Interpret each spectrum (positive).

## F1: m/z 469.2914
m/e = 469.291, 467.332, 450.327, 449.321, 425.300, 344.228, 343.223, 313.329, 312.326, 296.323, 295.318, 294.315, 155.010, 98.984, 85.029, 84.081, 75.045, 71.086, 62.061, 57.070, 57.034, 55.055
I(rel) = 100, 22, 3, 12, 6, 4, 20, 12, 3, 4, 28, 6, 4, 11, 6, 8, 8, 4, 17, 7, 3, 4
Fragments with one fitting formula: 85.029 C4H5O2+, 84.081 C5H10N+, 75.045 C3H7O2+, 71.086 C5H11+, 62.061 C2H8NO+, 57.070 C4H9+, 57.034 C3H5O+, 55.055 C4H7+. Formula: undetermined. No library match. It comes off at 193 s.

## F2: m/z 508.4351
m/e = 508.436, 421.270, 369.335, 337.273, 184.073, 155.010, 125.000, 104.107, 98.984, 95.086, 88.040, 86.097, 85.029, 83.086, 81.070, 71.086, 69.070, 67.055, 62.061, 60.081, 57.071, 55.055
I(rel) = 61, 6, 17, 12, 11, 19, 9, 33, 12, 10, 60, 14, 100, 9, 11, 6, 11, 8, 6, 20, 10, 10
Likely formula C31H57NO4 ([M+H]+, ion C31H58NO4+). It comes off at 194 s.
Peak formulas, by exact mass: 55.055 C4H7+; 57.071 C4H9+; 60.081 C3H10N+; 62.061 C2H8NO+; 67.055 C5H7+; 69.070 C5H9+; 71.086 C5H11+; 81.070 C6H9+; 83.086 C6H11+; 85.029 C4H5O2+; 86.097 C5H12N+; 88.040 C3H6NO2+; 95.086 C7H11+; 104.107 C5H14NO+; 184.073 C9H12O4+•; 337.273 C21H37O3+; 369.335 C23H45O3+; 508.436 C31H58NO4+ precursor

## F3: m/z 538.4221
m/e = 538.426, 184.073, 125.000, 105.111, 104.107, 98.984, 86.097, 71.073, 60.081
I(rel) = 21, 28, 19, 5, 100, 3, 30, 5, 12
Likely formula C28H60NO6P ([M+H]+, ion C28H61NO6P+). Likely class: Glycerophospholipids. It comes off at 193 s.
Peak formulas, by exact mass: 60.081 C3H10N+; 86.097 C5H12N+; 104.107 C5H14NO+; 125.000 C2H6O4P+; 184.073 C5H15NO4P+; 538.426 C28H61NO6P+ precursor

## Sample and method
Species: Mus musculus
Instrument: Q Exactive Plus
Preparation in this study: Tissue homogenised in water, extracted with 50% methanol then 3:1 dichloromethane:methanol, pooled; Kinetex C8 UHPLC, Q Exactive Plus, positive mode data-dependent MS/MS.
Sample metadata: strain: C3H/HeJ; method: C8 column, positive mode, Q Exactive Plus; treatment: infected, vehicle (water); time: 17 days after infection; health: acute Chagas disease; material: oesophagus
Dataset: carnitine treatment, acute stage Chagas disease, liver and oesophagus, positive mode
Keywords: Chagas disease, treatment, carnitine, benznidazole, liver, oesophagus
